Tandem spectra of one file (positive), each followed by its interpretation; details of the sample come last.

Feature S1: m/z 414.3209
414.3214 ... 100 (precursor); 145.0493 ... 17 (C6H9O4+); 130.0862 ... 12 (C6H12NO2+); 144.1018 ... 9 (C7H14NO2+); 129.1021 ... 8; 147.1120 ... 8; 95.0851 ... 7 (C7H11+); 204.1349 ... 7; 103.0392 ... 5 (C4H7O3+); 211.2040 ... 4; 109.1003 ... 3 (C8H13+); 217.1961 ... 3; 390.0302 ... 2; 390.4762 ... 2; 368.4218 ... 2; 120.9520 ... 2; 155.1384 ... 2; 135.8657 ... 2
Result: Best ion formula, uncertain: C23H44NO5+. It comes off at 670 s.
Structure candidates for C23H40O5 [M+NH4]+, most likely first: 17% Pimilprost, CCCCC(C)CC(O)C=CC1C(O)CC2CC(CCOCC(=O)OC)CC21 | 83% other

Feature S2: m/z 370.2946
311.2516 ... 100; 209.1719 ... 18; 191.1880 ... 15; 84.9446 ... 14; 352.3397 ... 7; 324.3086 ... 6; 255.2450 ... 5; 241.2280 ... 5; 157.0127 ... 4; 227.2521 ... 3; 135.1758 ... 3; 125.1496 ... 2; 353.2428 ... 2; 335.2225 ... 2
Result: Composition C21H40NO4+; not identified further. This scan alone may not settle the call. Some main peaks are unassigned, so the spectrum may be mixed. It comes off at 675 s.

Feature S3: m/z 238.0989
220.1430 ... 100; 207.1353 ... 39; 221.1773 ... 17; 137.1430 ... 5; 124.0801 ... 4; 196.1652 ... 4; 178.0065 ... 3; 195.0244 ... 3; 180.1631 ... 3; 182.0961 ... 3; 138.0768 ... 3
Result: Composition C13H17ClNO+; not identified further. This scan alone may not settle the call. Some main peaks are unassigned, so the spectrum may be mixed. It comes off at 684 s.

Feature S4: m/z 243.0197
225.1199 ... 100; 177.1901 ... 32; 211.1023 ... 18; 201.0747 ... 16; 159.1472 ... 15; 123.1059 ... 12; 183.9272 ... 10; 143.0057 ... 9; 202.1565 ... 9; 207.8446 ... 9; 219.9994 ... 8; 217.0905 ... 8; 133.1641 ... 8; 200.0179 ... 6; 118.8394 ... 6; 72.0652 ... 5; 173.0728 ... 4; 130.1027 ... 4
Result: Reads as inorganic or metal-containing ion. This scan alone may not settle the call. It comes off at 686 s.

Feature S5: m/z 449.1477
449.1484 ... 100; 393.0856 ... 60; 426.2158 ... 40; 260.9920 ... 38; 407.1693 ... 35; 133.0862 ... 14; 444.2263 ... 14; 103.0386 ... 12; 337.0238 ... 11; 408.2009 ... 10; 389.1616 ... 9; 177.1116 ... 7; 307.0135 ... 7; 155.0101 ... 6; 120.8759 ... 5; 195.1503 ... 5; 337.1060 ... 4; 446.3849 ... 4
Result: Precursor loses C4H8 to 393.0856. Fragments with one fitting formula: 133.0862 C6H13O3+, 103.0386 C4H7O3+. No formula scored well. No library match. It comes off at 687 s.

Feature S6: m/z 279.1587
95.0852 ... 100 (C7H11+); 109.1010 ... 71 (C8H13+); 123.1167 ... 54 (C9H15+); 137.1325 ... 37 (C10H17+); 261.2206 ... 34; 149.0231 ... 31 (C8H5O3+); 121.1011 ... 27 (C9H13+); 209.1530 ... 22 (C13H21O2+ (loss of C3H2O2)); 173.1315 ... 21 (C13H17+); 135.1167 ... 21 (C10H15+); 223.1699 ... 17 (C14H23O2+ (loss of C2O2)); 151.1474 ... 14 (C11H19+); 191.1428 ... 13 (C13H19O+ (loss of C3H4O3)); 149.1320 ... 13 (C11H17+); 201.0452 ... 13; 181.1209 ... 12; 195.1382 ... 12 (C12H19O2+ (loss of C4H4O2)); 177.1643 ... 11 (C13H21+)
Result: Ion C16H23O4+, likely [M+H]+ of C16H22O4; structure open. Class: Benzene and substituted derivatives. It comes off at 696 s.
Structure candidates for C16H22O4 [M+H]+, most likely first: 30% Dibutyl phthalate, CCCCOC(=O)c1ccccc1C(=O)OCCCC | 10% Diisobutyl phthalate, CC(C)COC(=O)c1ccccc1C(=O)OCC(C)C | 4% MEHP, CCCCC(CC)COC(=O)c1ccccc1C(=O)O | 56% other

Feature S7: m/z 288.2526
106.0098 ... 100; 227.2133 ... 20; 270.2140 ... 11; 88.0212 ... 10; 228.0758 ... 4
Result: Composition C16H34NO3+; not identified further. This scan alone may not settle the call. Some main peaks are unassigned, so the spectrum may be mixed. It comes off at 724 s.

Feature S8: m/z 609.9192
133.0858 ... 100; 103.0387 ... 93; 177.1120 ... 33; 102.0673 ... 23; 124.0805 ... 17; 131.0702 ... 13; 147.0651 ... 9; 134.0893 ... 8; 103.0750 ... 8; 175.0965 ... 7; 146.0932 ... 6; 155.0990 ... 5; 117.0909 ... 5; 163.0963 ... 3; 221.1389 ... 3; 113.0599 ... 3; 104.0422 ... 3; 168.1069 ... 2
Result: Fragments with one fitting formula: 133.0858 C6H13O3+, 131.0702 C6H11O3+, 103.0387 C4H7O3+. No formula scored well. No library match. It comes off at 798 s.

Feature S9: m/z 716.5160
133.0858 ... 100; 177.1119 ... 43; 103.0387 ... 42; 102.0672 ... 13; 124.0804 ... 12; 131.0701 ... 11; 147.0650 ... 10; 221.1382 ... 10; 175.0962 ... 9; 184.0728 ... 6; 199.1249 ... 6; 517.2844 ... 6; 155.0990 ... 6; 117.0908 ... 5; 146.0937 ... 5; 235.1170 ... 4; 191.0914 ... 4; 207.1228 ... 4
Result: Fragments with one fitting formula: 133.0858 C6H13O3+, 131.0701 C6H11O3+, 103.0387 C4H7O3+. No formula scored well. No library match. It comes off at 841 s.

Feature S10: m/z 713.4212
216.1227 ... 100 (C10H18NO4+); 298.2007 ... 55 (C16H28NO4+); 499.3006 ... 31 (C25H43N2O8+); 713.4212 ... 26 (precursor); 123.1166 ... 17 (C9H15+); 285.1805 ... 12 (C14H25N2O4+); 166.1588 ... 8 (C11H20N+); 242.1381 ... 5 (C12H20NO4+); 159.0651 ... 5 (C7H11O4+); 202.1071 ... 4; 459.2682 ... 3
Result: Best ion formula, uncertain: C36H61N2O12+. It comes off at 877 s.

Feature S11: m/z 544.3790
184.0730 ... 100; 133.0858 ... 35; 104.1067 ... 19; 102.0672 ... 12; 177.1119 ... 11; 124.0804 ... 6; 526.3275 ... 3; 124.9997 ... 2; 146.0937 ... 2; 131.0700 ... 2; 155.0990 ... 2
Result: Fragments with one fitting formula: 133.0858 C6H13O3+, 104.1067 C5H14NO+. No formula scored well. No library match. It comes off at 1050 s.

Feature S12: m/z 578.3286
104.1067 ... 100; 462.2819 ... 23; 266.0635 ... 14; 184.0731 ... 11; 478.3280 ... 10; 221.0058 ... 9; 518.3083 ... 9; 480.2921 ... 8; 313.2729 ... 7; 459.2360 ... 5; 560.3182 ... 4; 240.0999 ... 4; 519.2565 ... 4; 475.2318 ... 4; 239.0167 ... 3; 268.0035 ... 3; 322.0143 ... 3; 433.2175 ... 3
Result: Fragments with one fitting formula: 104.1067 C5H14NO+. Candidate ion formulas, none certain: C29H49NNaO9+ (94% of fragment height). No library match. It comes off at 1092 s.

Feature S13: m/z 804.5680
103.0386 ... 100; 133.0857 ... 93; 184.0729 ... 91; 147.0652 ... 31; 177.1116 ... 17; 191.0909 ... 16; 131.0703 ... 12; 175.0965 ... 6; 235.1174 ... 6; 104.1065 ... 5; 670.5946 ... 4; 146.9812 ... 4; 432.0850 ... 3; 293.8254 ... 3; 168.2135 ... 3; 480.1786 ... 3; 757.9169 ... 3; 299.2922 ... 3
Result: Fragments with one fitting formula: 133.0857 C6H13O3+, 131.0703 C6H11O3+, 103.0386 C4H7O3+. No formula scored well. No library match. It comes off at 1093 s.

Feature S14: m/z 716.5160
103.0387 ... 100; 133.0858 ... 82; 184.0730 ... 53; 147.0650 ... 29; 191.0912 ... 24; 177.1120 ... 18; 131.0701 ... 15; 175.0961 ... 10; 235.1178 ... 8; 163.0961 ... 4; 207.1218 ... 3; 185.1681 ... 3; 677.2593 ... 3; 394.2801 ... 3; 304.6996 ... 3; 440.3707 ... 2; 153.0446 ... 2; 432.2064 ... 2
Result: Fragments with one fitting formula: 133.0858 C6H13O3+, 131.0701 C6H11O3+, 103.0387 C4H7O3+. No formula scored well. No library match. It comes off at 1112 s.

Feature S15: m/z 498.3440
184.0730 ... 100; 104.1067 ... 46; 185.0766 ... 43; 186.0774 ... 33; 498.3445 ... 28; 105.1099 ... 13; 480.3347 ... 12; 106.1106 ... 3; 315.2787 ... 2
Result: Best ion formula, uncertain: C24H51NO7P+. What was isolated is the M+2 isotope of that ion. It comes off at 1133 s.

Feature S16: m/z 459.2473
459.2475 ... 100 (precursor); 146.9816 ... 65 (C2H5NaO4P+); 313.2733 ... 59 (C19H37O3+); 415.2220 ... 8; 176.9922 ... 4 (C3H7NaO5P+); 133.0859 ... 3 (C6H13O3+); 403.2076 ... 2; 95.0852 ... 2; 257.2468 ... 1
Result: Tentatively C=COP(=O)(O)OCC(O)COC(=O)CCCCCCCCCCCCCCC or a related isomer (C21H41O7P, [M+Na]+). It comes off at 1138 s.
Structure candidates for C21H41O7P [M+Na]+, most likely first: 25% C=COP(=O)(O)OCC(O)COC(=O)CCCCCCCCCCCCCCC | 10% CCCCCCCCCCCCCCCC(=O)OCC(O)COP1(=O)OCCO1 (in silico) | 65% other

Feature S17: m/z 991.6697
496.4390 ... 100; 599.5421 ... 26; 478.4364 ... 19 (C27H61NO3P+); 510.4642 ... 7
Result: Composition C48H101N2O14P2+; not identified further. This scan alone may not settle the call. It comes off at 1145 s.

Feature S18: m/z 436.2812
155.0102 ... 100 (C3H8O5P+); 282.2788 ... 75 (C18H36NO+); 264.2683 ... 51 (C18H34N+); 436.2796 ... 31 (precursor); 239.2360 ... 18 (C16H31O+); 418.2737 ... 16; 224.9795 ... 15; 313.2747 ... 15 (C19H37O3+); 362.2424 ... 10; 95.0847 ... 8 (C7H11+); 137.1315 ... 8 (C10H17+); 350.4138 ... 7; 336.8820 ... 6; 413.0935 ... 6; 367.0389 ... 6; 386.1685 ... 6; 268.2728 ... 6; 406.7725 ... 6
Result: Tentatively the lipid LPE O-16:2 (C21H42NO6P, [M+H]+). It comes off at 1172 s.

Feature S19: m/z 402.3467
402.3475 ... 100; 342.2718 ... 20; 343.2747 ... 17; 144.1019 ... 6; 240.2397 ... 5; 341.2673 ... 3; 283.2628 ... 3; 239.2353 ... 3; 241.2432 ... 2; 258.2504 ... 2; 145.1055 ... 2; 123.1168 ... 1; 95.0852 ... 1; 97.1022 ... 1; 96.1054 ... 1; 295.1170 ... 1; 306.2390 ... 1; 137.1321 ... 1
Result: Precursor loses C3H9N to 343.2747. Fragments with one fitting formula: 144.1019 C7H14NO2+, 123.1168 C9H15+, 95.0852 C7H11+. No formula scored well. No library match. It comes off at 1182 s.

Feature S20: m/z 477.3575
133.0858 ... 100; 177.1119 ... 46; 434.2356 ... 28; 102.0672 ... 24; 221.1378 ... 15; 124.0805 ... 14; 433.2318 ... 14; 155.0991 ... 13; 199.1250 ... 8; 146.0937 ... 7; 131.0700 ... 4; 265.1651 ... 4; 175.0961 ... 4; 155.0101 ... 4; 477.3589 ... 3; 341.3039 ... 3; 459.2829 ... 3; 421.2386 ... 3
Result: Fragments with one fitting formula: 133.0858 C6H13O3+. Candidate ion formulas, none certain: C29H49O5+ (52% of fragment height). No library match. It comes off at 1186 s.

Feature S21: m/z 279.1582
149.0229 ... 100 (C8H5O3+); 144.1035 ... 25; 257.8864 ... 25; 261.8340 ... 24; 264.1973 ... 22
Result: Ion C16H23O4+, likely [M+H]+ of C16H22O4; structure open. It comes off at 1189 s.
Structure candidates for C16H22O4 [M+H]+, most likely first: 26% Octyl hydrogen phthalate, CCCCCCCCOC(=O)c1ccccc1C(=O)O | 4% Dibutyl phthalate, CCCCOC(=O)c1ccccc1C(=O)OCCCC | 4% MEHP, CCCCC(CC)COC(=O)c1ccccc1C(=O)O | 66% other

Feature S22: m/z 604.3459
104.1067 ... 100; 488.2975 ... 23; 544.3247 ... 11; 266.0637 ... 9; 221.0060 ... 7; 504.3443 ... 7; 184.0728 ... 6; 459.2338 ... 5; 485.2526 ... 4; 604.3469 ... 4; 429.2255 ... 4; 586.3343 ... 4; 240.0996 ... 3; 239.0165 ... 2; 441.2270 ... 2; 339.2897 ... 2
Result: Precursor loses C2H4O2 to 544.3247. Fragments with one fitting formula: 104.1067 C5H14NO+. No formula scored well. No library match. It comes off at 1209 s.

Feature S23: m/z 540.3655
184.0731 ... 100 (C5H15NO4P+); 104.1067 ... 77 (C5H14NO+); 540.3654 ... 45 (precursor); 522.3538 ... 12 (C26H53NO7P+ (loss of H2O)); 258.1102 ... 4; 357.2969 ... 2
Result: Ion C26H55NO8P+, likely [M+H]+ of C26H54NO8P; structure open. It comes off at 1226 s.

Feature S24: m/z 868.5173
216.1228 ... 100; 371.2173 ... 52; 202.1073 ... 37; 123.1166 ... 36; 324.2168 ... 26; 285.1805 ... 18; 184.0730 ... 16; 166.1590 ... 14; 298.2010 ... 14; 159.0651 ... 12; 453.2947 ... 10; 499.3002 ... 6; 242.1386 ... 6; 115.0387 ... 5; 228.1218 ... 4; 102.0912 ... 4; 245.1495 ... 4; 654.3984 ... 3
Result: Fragments with one fitting formula: 166.1590 C11H20N+, 123.1166 C9H15+, 115.0387 C5H7O3+. No formula scored well. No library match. It comes off at 1234 s.

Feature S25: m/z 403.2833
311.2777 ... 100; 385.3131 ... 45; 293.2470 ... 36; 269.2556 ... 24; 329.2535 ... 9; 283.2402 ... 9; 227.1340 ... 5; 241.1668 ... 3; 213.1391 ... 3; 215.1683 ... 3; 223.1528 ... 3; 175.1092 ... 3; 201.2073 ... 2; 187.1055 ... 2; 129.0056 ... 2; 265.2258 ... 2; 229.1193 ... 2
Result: Best ion formula, uncertain: C25H39O4+. Some main peaks are unassigned, so the spectrum may be mixed. It comes off at 1238 s.

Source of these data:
Organism or sample type: Papio anubis
Instrument: LTQ Orbitrap Velos (Thermo Scientific)
Material: fetal cardiac tissue
Study: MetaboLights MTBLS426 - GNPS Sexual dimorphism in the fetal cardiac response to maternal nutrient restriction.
